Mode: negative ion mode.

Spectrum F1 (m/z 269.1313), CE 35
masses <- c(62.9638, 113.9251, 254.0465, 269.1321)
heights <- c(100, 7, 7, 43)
Likely formula C14H23O3P ([M-H]-, ion C14H22O3P-). Class: Benzene and substituted derivatives. RT 591 s.

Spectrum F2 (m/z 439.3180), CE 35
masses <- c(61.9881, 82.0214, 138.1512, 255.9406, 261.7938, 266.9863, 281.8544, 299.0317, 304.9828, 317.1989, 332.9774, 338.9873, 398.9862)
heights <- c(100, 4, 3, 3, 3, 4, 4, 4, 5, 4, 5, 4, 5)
Ranked ion formulas (unconfirmed): C24H43N2O5- (29% of fragment height). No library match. RT 596 s.

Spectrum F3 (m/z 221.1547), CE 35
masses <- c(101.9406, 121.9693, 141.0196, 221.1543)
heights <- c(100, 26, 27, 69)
Best ion formula, uncertain: C14H21O2-. May be an in-source fragment. Much of the strong signal is not assigned to this ion. RT 612 s.

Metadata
Sample origin: Vibrio cholerae
Instrument: Thermo Fusion Orbitrap
Material: bacterial cells
Method: rp neg
Strain: N16961 background
Run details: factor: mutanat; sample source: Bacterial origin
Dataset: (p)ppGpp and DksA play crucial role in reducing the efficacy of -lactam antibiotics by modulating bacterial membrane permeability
